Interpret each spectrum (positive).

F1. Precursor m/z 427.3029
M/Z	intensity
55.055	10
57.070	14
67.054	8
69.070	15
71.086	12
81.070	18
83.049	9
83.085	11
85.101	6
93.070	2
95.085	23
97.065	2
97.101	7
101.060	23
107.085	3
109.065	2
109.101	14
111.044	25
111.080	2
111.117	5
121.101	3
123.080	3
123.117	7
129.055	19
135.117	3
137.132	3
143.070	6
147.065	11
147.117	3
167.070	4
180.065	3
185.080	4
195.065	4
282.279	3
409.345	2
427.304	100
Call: Tentative formulas, best first: C22H44NaO6+ (score 0.12, explains 100%). By mass alone: 147.117 C11H15+, 147.065 C6H11O4+, 143.070 C7H11O3+, 137.132 C10H17+, 135.117 C10H15+, 129.055 C6H9O3+, 123.117 C9H15+, 123.080 C8H11O+, 121.101 C9H13+, 111.117 C8H15+, 111.080 C7H11O+, 111.044 C6H7O2+, 109.101 C8H13+, 109.065 C7H9O+, 107.085 C8H11+, 101.060 C5H9O2+, 97.101 C7H13+, 97.065 C6H9O+, 95.085 C7H11+, 93.070 C7H9+, 85.101 C6H13+, 83.085 C6H11+, 83.049 C5H7O+, 81.070 C6H9+, 71.086 C5H11+, 69.070 C5H9+, 67.054 C5H7+, 57.070 C4H9+, 55.055 C4H7+. Elutes at 463 s.

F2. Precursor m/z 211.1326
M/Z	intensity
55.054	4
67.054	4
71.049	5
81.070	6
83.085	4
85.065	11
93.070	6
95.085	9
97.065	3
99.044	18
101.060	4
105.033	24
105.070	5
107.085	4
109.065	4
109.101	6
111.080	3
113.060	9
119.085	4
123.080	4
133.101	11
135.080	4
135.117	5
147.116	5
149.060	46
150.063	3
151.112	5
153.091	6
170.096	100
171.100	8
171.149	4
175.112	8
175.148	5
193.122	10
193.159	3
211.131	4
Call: Likely formula C12H18O3 ([M+H]+, ion C12H19O3+). Elutes at 464 s.
Peak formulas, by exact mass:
  55.054 C4H7+
  71.049 C4H7O+
  81.070 C6H9+
  85.065 C5H9O+
  93.070 C7H9+
  95.085 C7H11+
  99.044 C5H7O2+
  101.060 C5H9O2+
  105.033 C7H5O+
  105.070 C8H9+
  109.065 C7H9O+
  109.101 C8H13+
  113.060 C6H9O2+ (loss of C6H10O)
  133.101 C10H13+ (loss of C2H6O3)
  135.080 C9H11O+ (loss of C3H8O2)
  135.117 C10H15+ (loss of C2H4O3)
  147.116 C11H15+ (loss of CH2O2 + H2O)
  149.060 C9H9O2+ (loss of C3H10O)
  151.112 C10H15O+ (loss of C2H4O2)
  153.091 C9H13O2+ (loss of C3H6O)
  175.112 C12H15O+ (loss of 2 H2O)
  193.122 C12H17O2+ (loss of H2O)
  211.131 C12H19O3+ precursor

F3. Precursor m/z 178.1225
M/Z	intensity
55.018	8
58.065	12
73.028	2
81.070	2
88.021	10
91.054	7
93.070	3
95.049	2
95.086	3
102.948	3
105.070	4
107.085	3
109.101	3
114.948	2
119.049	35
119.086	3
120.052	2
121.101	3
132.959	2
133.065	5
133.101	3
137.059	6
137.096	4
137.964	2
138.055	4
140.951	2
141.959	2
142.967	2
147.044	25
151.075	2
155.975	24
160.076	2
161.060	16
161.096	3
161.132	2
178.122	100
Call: Ion formula C11H16NO+; adduct and structure open. Elutes at 464 s.

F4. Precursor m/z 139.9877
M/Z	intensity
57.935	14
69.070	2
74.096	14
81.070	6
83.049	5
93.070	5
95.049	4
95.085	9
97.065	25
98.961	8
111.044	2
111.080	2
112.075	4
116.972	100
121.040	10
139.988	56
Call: Likely inorganic or metal-containing ion. A better scan would help confirm this. Elutes at 464 s.

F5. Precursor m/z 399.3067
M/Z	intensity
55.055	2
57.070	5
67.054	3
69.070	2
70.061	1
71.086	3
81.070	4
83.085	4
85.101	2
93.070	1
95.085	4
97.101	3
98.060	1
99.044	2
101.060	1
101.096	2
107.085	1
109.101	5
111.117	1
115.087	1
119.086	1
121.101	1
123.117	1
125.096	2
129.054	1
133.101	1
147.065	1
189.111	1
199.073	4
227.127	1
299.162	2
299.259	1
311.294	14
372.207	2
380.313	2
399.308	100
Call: Likely formula C21H44O5 ([M+Na]+, ion C21H44NaO5+). Likely class: Organooxygen compounds. This ion alone may not settle the call. Elutes at 465 s.
Peak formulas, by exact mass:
  55.055 C4H7+
  57.070 C4H9+
  67.054 C5H7+
  69.070 C5H9+
  71.086 C5H11+
  81.070 C6H9+
  83.085 C6H11+
  85.101 C6H13+
  93.070 C7H9+
  95.085 C7H11+
  97.101 C7H13+
  99.044 C5H7O2+
  101.060 C5H9O2+
  101.096 C6H13O+
  107.085 C8H11+
  109.101 C8H13+
  111.117 C8H15+
  119.086 C9H11+
  121.101 C9H13+
  123.117 C9H15+
  129.054 C6H9O3+
  133.101 C10H13+
  147.065 C6H11O4+
  299.259 C18H35O3+
  311.294 C20H39O2+ (loss of CH5NaO3)
  399.308 C21H44NaO5+ precursor

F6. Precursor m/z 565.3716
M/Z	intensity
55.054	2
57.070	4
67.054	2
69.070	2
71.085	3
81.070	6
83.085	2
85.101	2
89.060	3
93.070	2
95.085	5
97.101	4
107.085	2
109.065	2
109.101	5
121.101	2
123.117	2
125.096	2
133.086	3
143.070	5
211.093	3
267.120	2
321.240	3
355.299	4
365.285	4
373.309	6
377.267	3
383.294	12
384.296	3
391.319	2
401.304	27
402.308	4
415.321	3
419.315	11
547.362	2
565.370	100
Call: Likely formula C30H54O8 ([M+Na]+, ion C30H54NaO8+). This ion alone may not settle the call. Elutes at 465 s.
Peak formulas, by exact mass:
  55.054 C4H7+
  57.070 C4H9+
  67.054 C5H7+
  69.070 C5H9+
  71.085 C5H11+
  81.070 C6H9+
  83.085 C6H11+
  85.101 C6H13+
  93.070 C7H9+
  95.085 C7H11+
  97.101 C7H13+
  107.085 C8H11+
  109.065 C7H9O+
  109.101 C8H13+
  121.101 C9H13+
  123.117 C9H15+
  143.070 C7H11O3+
  211.093 C9H16NaO4+
  267.120 C12H20NaO5+
  321.240 C18H34NaO3+
  373.309 C25H41O2+
  377.267 C21H38NaO4+
  391.319 C23H44NaO3+
  415.321 C27H43O3+
  419.315 C26H43O4+
  565.370 C30H54NaO8+ precursor

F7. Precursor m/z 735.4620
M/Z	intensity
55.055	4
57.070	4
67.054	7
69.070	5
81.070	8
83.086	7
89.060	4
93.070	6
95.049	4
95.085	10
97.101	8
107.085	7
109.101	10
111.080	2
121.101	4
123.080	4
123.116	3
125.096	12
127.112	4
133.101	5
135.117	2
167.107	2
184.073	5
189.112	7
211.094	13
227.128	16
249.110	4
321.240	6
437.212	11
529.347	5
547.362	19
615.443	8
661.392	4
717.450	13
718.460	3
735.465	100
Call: By mass alone: 167.107 C10H15O2+, 135.117 C10H15+, 133.101 C10H13+, 127.112 C8H15O+, 123.116 C9H15+, 123.080 C8H11O+, 121.101 C9H13+, 111.080 C7H11O+, 109.101 C8H13+, 107.085 C8H11+, 97.101 C7H13+, 95.085 C7H11+, 95.049 C6H7O+, 93.070 C7H9+, 89.060 C4H9O2+, 83.086 C6H11+, 81.070 C6H9+, 69.070 C5H9+, 67.054 C5H7+, 57.070 C4H9+, 55.055 C4H7+. Possible markers: 89.060 (polyethylene glycol unit). Elutes at 467 s.

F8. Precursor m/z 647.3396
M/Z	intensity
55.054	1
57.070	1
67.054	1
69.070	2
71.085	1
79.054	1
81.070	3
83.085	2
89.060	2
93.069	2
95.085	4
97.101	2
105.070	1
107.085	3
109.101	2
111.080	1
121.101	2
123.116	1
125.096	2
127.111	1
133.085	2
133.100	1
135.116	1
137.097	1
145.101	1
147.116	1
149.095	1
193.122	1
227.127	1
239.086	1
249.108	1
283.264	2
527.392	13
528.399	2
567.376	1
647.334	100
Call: By mass alone: 147.116 C11H15+, 145.101 C11H13+, 135.116 C10H15+, 123.116 C9H15+, 121.101 C9H13+, 109.101 C8H13+, 107.085 C8H11+, 105.070 C8H9+, 97.101 C7H13+, 95.085 C7H11+, 93.069 C7H9+, 89.060 C4H9O2+, 83.085 C6H11+, 81.070 C6H9+, 79.054 C6H7+, 71.085 C5H11+, 69.070 C5H9+, 67.054 C5H7+, 57.070 C4H9+, 55.054 C4H7+. Possible markers: 89.060 (polyethylene glycol unit). Elutes at 467 s.

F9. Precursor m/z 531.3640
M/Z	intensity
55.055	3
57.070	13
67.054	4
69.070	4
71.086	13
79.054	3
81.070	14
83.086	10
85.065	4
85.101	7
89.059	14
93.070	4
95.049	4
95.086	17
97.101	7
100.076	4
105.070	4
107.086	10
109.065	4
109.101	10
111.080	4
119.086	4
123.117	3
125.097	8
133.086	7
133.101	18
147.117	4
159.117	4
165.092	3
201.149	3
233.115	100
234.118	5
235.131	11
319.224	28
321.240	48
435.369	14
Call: By mass alone: 133.101 C10H13+, 133.086 C6H13O3+, 109.101 C8H13+, 107.086 C8H11+, 97.101 C7H13+, 95.086 C7H11+, 89.059 C4H9O2+, 85.101 C6H13+, 83.086 C6H11+, 81.070 C6H9+, 71.086 C5H11+, 57.070 C4H9+. Elutes at 467 s.

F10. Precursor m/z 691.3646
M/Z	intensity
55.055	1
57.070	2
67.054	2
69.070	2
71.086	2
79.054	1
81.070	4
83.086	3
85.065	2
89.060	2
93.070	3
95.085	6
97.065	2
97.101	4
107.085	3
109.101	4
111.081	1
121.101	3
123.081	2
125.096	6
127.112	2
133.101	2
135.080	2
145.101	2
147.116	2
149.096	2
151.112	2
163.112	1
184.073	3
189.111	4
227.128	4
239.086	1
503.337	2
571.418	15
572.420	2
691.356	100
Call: By mass alone: 163.112 C11H15O+, 151.112 C10H15O+, 149.096 C10H13O+, 147.116 C11H15+, 145.101 C11H13+, 135.080 C9H11O+, 133.101 C10H13+, 127.112 C8H15O+, 123.081 C8H11O+, 121.101 C9H13+, 111.081 C7H11O+, 109.101 C8H13+, 107.085 C8H11+, 97.101 C7H13+, 97.065 C6H9O+, 95.085 C7H11+, 93.070 C7H9+, 89.060 C4H9O2+, 85.065 C5H9O+, 83.086 C6H11+, 81.070 C6H9+, 79.054 C6H7+, 71.086 C5H11+, 69.070 C5H9+, 67.054 C5H7+, 57.070 C4H9+, 55.055 C4H7+. Elutes at 469 s.

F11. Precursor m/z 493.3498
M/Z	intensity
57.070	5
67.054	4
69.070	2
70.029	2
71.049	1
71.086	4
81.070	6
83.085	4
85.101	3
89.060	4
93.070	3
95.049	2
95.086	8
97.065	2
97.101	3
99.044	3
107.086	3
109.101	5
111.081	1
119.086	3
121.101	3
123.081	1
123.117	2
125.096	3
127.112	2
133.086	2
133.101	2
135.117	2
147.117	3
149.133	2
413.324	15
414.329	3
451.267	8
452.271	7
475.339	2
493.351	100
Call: Best ion formula, uncertain: C27H50NaO6+. Elutes at 470 s.
Peak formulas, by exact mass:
  57.070 C4H9+
  67.054 C5H7+
  69.070 C5H9+
  71.049 C4H7O+
  71.086 C5H11+
  81.070 C6H9+
  83.085 C6H11+
  85.101 C6H13+
  93.070 C7H9+
  95.049 C6H7O+
  95.086 C7H11+
  97.065 C6H9O+
  97.101 C7H13+
  99.044 C5H7O2+
  107.086 C8H11+
  109.101 C8H13+
  111.081 C7H11O+
  119.086 C9H11+
  121.101 C9H13+
  123.081 C8H11O+
  123.117 C9H15+
  127.112 C8H15O+
  133.101 C10H13+
  135.117 C10H15+
  147.117 C11H15+
  149.133 C11H17+
  413.324 C22H46NaO5+ (loss of C5H4O)
  475.339 C27H48NaO5+ (loss of H2O)
  493.351 C27H50NaO6+ precursor

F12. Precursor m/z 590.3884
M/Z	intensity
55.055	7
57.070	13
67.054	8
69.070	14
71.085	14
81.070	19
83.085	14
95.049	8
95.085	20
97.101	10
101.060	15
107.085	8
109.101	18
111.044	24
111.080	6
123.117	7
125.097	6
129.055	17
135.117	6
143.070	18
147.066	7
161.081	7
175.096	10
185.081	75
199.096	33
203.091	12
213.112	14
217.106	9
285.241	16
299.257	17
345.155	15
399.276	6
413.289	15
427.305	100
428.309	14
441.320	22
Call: Best ion formula, uncertain: C30H56NO10+. Elutes at 470 s.
Peak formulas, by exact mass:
  55.055 C4H7+
  57.070 C4H9+
  67.054 C5H7+
  69.070 C5H9+
  71.085 C5H11+
  81.070 C6H9+
  83.085 C6H11+
  95.049 C6H7O+
  95.085 C7H11+
  97.101 C7H13+
  101.060 C5H9O2+
  107.085 C8H11+
  109.101 C8H13+
  111.044 C6H7O2+
  111.080 C7H11O+
  123.117 C9H15+
  129.055 C6H9O3+
  135.117 C10H15+
  143.070 C7H11O3+
  147.066 C6H11O4+
  161.081 C7H13O4+
  175.096 C8H15O4+
  185.081 C9H13O4+
  199.096 C10H15O4+
  203.091 C9H15O5+
  213.112 C11H17O4+
  217.106 C10H17O5+
  285.241 C17H33O3+
  299.257 C18H35O3+
  345.155 C16H25O8+
  413.289 C23H41O6+
  427.305 C24H43O6+
  441.320 C25H45O6+

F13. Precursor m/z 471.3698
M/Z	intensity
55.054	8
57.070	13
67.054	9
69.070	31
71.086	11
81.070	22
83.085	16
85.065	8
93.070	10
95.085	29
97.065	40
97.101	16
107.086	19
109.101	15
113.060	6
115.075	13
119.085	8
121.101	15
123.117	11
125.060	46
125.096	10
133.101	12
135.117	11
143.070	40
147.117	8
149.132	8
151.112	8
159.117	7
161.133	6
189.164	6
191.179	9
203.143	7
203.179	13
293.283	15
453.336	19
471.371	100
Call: By mass alone: 161.133 C12H17+, 159.117 C12H15+, 151.112 C10H15O+, 149.132 C11H17+, 147.117 C11H15+, 143.070 C7H11O3+, 135.117 C10H15+, 133.101 C10H13+, 125.060 C7H9O2+, 123.117 C9H15+, 121.101 C9H13+, 119.085 C9H11+, 115.075 C6H11O2+, 113.060 C6H9O2+, 109.101 C8H13+, 107.086 C8H11+, 97.101 C7H13+, 97.065 C6H9O+, 95.085 C7H11+, 93.070 C7H9+, 85.065 C5H9O+, 83.085 C6H11+, 81.070 C6H9+, 71.086 C5H11+, 69.070 C5H9+, 67.054 C5H7+, 57.070 C4H9+, 55.054 C4H7+. Elutes at 471 s.

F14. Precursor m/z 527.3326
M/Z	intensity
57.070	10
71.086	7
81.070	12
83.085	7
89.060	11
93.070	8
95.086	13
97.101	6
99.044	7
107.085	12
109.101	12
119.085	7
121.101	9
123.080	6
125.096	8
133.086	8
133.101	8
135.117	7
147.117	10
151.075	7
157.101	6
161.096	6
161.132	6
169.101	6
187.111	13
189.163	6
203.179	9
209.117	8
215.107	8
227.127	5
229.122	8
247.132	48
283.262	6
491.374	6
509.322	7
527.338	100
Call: Tentative formulas, best first: C27H47N2O8+ (score 0.87, explains 100%). If right, neutral C27H46N2O8, [M+H]+. Assuming C27H47N2O8+: fragment formulas: 509.322 C27H45N2O7+, 283.262 C18H35O2+, 247.132 C15H19O3+, 229.122 C15H17O2+, 227.127 C12H19O4+, 215.107 C14H15O2+, 209.117 C12H17O3+, 203.179 C15H23+, 189.163 C14H21+, 187.111 C13H15O+, 169.101 C13H13+, 161.132 C12H17+, 161.096 C11H13O+, 157.101 C12H13+, 151.075 C9H11O2+, 147.117 C11H15+, 135.117 C10H15+, 133.101 C10H13+, 123.080 C8H11O+, 121.101 C9H13+, 119.085 C9H11+, 109.101 C8H13+, 107.085 C8H11+, 99.044 C5H7O2+, 97.101 C7H13+, 95.086 C7H11+, 93.070 C7H9+, 83.085 C6H11+, 81.070 C6H9+, 71.086 C5H11+, 57.070 C4H9+. Mass differences fit H2O to 509.322. Elutes at 471 s.

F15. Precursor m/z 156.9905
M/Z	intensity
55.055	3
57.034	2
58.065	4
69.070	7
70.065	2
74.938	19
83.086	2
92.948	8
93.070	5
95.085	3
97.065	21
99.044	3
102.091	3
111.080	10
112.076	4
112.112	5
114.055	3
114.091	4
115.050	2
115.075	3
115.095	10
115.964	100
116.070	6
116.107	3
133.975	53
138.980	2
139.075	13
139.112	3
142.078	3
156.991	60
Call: Likely inorganic or metal-containing ion. A better scan would help confirm this. Elutes at 472 s.

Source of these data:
Source given for the study: built environment
Instrument: Q Exactive
Preparation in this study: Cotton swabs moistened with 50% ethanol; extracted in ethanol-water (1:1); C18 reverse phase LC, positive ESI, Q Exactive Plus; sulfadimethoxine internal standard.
Run details: surface location: elevator_callButton; extract: 50% ethanol; setting: office building; material: plastic surface swab; method: C18 positive ESI Q Exactive Plus
Project: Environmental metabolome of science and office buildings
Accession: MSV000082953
